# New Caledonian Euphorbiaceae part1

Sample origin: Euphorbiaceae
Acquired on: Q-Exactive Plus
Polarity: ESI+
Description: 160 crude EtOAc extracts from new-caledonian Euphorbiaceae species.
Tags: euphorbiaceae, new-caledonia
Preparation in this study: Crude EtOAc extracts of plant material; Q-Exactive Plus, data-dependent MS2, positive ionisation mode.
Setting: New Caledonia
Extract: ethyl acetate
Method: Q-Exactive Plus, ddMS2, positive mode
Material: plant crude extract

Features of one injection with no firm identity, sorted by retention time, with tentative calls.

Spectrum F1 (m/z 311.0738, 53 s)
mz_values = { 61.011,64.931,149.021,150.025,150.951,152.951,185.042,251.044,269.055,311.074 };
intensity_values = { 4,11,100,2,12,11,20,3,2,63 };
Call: No formula scored well. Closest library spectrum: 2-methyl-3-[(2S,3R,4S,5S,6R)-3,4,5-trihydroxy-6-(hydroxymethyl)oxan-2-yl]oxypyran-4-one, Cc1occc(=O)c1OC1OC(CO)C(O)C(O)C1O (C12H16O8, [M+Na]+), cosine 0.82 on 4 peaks; too weak to name it.

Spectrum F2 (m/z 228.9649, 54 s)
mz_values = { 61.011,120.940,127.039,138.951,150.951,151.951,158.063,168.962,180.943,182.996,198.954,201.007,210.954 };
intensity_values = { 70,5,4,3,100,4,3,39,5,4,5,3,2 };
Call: Likely inorganic or metal-containing ion. Estimated probability 0.80.

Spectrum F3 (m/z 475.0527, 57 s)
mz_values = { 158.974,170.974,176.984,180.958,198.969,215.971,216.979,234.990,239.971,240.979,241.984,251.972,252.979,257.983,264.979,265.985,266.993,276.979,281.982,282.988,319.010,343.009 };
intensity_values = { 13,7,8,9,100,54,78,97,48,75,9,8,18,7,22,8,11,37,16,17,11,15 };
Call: Likely iron adduct ion: FeC17H23O12+. Estimated probability 0.77.

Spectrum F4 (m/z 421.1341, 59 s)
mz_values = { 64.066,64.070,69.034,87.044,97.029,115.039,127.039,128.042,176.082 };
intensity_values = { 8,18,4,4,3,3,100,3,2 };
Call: No formula scored well. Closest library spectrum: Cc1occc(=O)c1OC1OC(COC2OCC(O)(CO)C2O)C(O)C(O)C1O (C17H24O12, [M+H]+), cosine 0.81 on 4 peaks; too weak to name it.

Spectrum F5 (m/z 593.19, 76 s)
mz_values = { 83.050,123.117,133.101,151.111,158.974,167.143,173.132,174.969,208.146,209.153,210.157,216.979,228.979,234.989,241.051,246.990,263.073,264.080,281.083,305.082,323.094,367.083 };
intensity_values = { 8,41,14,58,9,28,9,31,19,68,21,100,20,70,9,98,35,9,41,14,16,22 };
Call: Fragments with one fitting formula: 173.132 C13H17+, 123.117 C9H15+. No formula scored well. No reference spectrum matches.

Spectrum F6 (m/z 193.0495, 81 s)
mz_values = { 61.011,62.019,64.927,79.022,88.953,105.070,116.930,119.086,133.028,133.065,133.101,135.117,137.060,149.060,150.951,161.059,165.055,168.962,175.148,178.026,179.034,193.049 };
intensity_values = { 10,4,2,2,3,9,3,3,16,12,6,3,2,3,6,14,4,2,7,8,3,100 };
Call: Fragments with one fitting formula: 105.070 C8H9+. No formula scored well. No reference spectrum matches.

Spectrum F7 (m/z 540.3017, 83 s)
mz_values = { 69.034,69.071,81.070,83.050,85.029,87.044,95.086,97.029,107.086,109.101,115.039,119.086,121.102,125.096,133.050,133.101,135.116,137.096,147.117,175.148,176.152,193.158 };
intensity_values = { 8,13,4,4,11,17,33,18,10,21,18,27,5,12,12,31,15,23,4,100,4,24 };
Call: Fragments with one fitting formula: 119.086 C9H11+, 115.039 C5H7O3+, 109.101 C8H13+, 107.086 C8H11+, 95.086 C7H11+, 87.044 C4H7O2+, 85.029 C4H5O2+, 69.071 C5H9+. No formula scored well. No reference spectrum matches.

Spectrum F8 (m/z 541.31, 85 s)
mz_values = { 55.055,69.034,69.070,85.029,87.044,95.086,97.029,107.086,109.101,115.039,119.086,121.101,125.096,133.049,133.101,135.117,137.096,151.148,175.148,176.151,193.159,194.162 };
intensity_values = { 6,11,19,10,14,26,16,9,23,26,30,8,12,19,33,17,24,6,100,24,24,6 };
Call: Fragments with one fitting formula: 151.148 C11H19+, 119.086 C9H11+, 115.039 C5H7O3+, 109.101 C8H13+, 107.086 C8H11+, 95.086 C7H11+, 87.044 C4H7O2+, 85.029 C4H5O2+, 69.070 C5H9+, 69.034 C4H5O+, 55.055 C4H7+. No formula scored well. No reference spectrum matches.

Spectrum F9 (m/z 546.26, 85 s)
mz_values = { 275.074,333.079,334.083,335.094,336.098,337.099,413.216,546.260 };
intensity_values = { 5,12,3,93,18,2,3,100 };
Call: C24H42NaO12+; most likely C24H42O12 as [M+Na]+. No structure assigned. What was isolated is the M+1 isotope of that ion. Estimated probability 0.78.

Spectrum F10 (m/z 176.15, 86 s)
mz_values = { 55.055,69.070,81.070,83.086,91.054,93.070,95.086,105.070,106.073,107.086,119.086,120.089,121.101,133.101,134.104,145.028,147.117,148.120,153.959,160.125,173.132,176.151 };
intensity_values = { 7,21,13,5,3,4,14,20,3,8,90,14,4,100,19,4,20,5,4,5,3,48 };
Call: The ion is C13H19+. What was isolated is the M+1 isotope of that ion. Estimated probability 0.92.

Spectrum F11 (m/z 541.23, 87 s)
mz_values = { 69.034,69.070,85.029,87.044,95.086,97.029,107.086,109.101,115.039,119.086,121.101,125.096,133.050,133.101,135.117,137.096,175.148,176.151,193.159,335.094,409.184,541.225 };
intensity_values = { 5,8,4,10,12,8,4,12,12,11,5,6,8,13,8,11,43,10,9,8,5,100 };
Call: Fragments with one fitting formula: 119.086 C9H11+, 115.039 C5H7O3+, 109.101 C8H13+, 107.086 C8H11+, 95.086 C7H11+, 87.044 C4H7O2+, 85.029 C4H5O2+, 69.070 C5H9+. No formula scored well. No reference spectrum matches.

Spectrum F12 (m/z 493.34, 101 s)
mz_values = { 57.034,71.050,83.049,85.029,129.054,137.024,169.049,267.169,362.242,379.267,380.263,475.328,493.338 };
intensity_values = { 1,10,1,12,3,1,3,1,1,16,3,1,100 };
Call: Fragments with one fitting formula: 85.029 C4H5O2+, 71.050 C4H7O+, 57.034 C3H5O+. No formula scored well. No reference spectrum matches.

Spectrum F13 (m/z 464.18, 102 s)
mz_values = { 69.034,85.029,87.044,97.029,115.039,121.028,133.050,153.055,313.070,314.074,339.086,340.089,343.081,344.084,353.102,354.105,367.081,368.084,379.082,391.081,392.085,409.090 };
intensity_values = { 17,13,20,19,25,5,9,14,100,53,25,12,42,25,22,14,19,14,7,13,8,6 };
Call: Fragments with one fitting formula: 115.039 C5H7O3+, 87.044 C4H7O2+, 85.029 C4H5O2+, 69.034 C4H5O+. No formula scored well. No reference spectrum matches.

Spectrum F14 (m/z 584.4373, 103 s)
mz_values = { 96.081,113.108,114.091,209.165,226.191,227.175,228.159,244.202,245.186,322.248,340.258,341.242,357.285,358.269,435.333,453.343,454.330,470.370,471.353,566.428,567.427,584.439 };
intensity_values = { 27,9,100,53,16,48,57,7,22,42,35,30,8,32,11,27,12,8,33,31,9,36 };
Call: Fragments with one fitting formula: 113.108 C6H13N2+, 96.081 C6H10N+. No formula scored well. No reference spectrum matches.

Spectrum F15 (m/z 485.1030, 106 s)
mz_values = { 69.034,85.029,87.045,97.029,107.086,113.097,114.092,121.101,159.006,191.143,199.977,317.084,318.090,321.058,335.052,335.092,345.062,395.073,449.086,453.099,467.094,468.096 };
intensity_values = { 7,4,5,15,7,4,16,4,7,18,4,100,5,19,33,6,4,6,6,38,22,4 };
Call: Fragments with one fitting formula: 107.086 C8H11+. No formula scored well. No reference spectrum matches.

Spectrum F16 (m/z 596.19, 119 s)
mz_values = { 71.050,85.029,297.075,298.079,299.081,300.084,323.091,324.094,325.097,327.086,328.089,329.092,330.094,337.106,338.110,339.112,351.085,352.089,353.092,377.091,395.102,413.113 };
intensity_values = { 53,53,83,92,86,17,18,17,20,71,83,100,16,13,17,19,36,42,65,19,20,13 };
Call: Fragments with one fitting formula: 85.029 C4H5O2+. No formula scored well. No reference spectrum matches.

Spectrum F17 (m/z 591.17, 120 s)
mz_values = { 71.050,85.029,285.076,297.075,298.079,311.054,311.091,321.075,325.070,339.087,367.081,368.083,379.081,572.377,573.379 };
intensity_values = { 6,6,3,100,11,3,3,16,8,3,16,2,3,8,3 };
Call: Fragments with one fitting formula: 85.029 C4H5O2+. No formula scored well. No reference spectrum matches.

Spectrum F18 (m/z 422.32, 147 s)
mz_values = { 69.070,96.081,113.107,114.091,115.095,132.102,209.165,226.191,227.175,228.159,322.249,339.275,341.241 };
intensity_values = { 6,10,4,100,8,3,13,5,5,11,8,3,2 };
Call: Fragments with one fitting formula: 96.081 C6H10N+, 69.070 C5H9+. No formula scored well. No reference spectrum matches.

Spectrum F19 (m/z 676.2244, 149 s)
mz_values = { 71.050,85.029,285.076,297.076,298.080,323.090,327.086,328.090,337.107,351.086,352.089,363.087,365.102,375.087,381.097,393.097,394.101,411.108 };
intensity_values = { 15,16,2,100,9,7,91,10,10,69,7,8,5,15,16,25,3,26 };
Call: Fragments with one fitting formula: 85.029 C4H5O2+, 71.050 C4H7O+. No formula scored well. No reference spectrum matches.

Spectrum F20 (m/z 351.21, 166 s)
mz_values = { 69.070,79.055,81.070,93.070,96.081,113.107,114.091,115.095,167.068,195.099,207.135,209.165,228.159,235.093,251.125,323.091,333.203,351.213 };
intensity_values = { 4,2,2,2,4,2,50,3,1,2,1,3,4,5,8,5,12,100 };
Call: Fragments with one fitting formula: 96.081 C6H10N+, 69.070 C5H9+. No formula scored well. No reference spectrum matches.

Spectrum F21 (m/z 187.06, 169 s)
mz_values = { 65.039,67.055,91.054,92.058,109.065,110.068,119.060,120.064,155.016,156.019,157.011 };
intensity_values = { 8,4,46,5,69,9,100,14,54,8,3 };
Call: Fragments with one fitting formula: 119.060 C7H7N2+, 65.039 C5H5+. No formula scored well. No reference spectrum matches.

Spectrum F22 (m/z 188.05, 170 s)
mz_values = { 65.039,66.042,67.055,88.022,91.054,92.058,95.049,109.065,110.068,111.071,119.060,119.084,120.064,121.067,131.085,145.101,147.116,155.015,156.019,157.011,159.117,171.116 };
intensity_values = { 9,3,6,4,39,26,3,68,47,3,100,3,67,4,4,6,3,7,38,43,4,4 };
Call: Fragments with one fitting formula: 67.055 C5H7+, 65.039 C5H5+. No formula scored well. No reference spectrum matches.
